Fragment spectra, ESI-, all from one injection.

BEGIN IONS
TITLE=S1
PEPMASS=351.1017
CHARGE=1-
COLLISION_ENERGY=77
57.9981 18
61.9884 100
79.9574 26
86.8772 15
96.1089 17
124.0078 28 C2H6NO3S-
192.9592 68
229.1349 55 C14H17N2O-
END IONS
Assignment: Ion formula C16H19N2O5S-; adduct and structure open. This scan alone may not settle the call. Retention 5.5 min.

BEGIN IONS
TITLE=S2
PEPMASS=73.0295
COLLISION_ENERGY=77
43.1069 1
44.9982 9 CHO2- (loss of C2H4)
73.0295 100 C3H5O2- precursor
END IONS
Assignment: Ion formula C3H5O2-; adduct and structure open. This scan alone may not settle the call. Retention 5.5 min.
Candidates, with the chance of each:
- propionate, CCC(=O)O as [M-H]-: 9%
- Hydroxyacetone, CC(=O)CO as [M-H]-: 5%
- Methyl acetate, COC(C)=O as [M-H]-: 3%
- Glycerol, OCC(O)CO as [M-H-H2O]-: 3%
- other: 80%

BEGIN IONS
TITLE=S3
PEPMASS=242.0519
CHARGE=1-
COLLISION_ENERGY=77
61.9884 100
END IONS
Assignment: Tentative composition C6H12NO9-. This scan alone may not settle the call. Retention 5.5 min.

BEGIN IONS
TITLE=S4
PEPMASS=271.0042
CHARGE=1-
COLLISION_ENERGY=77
79.9574 37
124.0075 100 C2H6NO3S-
END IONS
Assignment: Tentative composition C4H12N2NaO6S2-. Another ion of the same compound would help confirm this. Retention 5.6 min.

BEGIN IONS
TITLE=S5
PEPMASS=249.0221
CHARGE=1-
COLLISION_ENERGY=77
79.9574 34
124.0074 100 C2H6NO3S-
END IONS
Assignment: Tentative composition C4H13N2O6S2-. Retention 5.6 min.

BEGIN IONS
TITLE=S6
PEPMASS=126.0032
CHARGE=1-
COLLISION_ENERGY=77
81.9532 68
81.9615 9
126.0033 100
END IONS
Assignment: Reads as inorganic or metal-containing ion. Retention 5.6 min.

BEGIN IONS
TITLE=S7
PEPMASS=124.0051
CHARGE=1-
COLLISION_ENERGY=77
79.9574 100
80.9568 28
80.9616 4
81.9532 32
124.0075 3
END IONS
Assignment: Reads as inorganic or metal-containing ion. Retention 5.6 min.

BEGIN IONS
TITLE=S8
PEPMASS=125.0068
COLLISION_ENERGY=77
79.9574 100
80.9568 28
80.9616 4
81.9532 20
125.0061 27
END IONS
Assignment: Reads as inorganic or metal-containing ion. The spectrum may be mixed. Retention 5.6 min.

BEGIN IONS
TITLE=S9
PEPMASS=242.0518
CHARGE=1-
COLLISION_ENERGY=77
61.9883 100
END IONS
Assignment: Tentative composition C6H12NO9-. This scan alone may not settle the call. Retention 5.6 min.

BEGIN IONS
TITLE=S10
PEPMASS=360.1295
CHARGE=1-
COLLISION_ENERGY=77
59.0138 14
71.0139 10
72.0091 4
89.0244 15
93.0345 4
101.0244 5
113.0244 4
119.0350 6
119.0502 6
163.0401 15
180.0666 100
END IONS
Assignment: Neutral losses: C6H12O6 to 180.0666. Formula candidates: C15H22NO9- 0.86. Top candidate: [M-H]- of C15H23NO9. If C15H22NO9-: fragments: 180.0666 C9H10NO3-, 163.0401 C9H7O3-, 119.0502 C8H7O-, 119.0350 C4H7O4-, 113.0244 C5H5O3-, 101.0244 C4H5O3-, 89.0244 C3H5O3-, 71.0139 C3H3O2-, 59.0138 C2H3O2-. Retention 5.7 min.

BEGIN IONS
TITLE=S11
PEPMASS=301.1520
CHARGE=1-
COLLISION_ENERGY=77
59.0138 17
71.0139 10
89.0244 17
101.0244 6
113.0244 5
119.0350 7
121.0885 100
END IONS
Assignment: Neutral losses: C6H12O6 to 121.0885. By mass alone: 101.0244 C4H5O3-, 89.0244 C3H5O3-, 71.0139 C3H3O2-, 59.0138 C2H3O2-. Often a marker: 89.0244 (lactate); isomers are possible. Retention 5.7 min.

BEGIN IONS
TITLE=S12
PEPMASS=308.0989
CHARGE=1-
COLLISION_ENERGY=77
128.0354 100 C5H6NO3-
END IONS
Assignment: Ion C11H18NO9-, likely [M-H]- of C11H19NO9; structure open. This scan alone may not settle the call. Retention 5.7 min.
Candidates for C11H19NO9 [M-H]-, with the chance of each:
- NC(CCC(=O)OC1OC(CO)C(O)C(O)C1O)C(=O)O: 30%
- NC(CCC(=O)O)C(=O)OCC(O)C(O)C(O)C(O)C=O: 3%
- other: 67%

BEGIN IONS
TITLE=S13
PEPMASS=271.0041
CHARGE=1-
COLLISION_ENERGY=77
72.9587 4
72.9932 32 C2HO3-
78.9592 18
79.9574 36
91.0038 7 C2H3O4-
110.9855 9
123.0832 5
124.0075 100 C2H6NO3S-
152.9967 5 C2H5N2O4S-
159.9761 4
248.7502 4
END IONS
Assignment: Tentative composition C4H12N2NaO6S2-. Another ion of the same compound would help confirm this. Retention 5.7 min.

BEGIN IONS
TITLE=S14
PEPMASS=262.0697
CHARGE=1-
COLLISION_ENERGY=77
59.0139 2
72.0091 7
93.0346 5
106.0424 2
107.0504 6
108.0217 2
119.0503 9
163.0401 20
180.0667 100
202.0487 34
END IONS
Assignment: Neutral losses: C2H4O2 to 202.0487. By mass alone: 107.0504 C7H7O-, 93.0346 C6H5O-, 72.0091 C2H2NO2-. Retention 5.7 min.

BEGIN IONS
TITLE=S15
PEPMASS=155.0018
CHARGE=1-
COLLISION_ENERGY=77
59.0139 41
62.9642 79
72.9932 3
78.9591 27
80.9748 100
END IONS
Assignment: Reads as inorganic or metal-containing ion. Retention 5.7 min.

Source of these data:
Organism or sample type: Mus musculus
MS platform: Thermo orbitrap exploris 240
Genotype: MBC knockout
Time: 2 h
Treatment: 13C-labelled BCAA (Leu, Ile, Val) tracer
Material: differentiated brown adipocytes
This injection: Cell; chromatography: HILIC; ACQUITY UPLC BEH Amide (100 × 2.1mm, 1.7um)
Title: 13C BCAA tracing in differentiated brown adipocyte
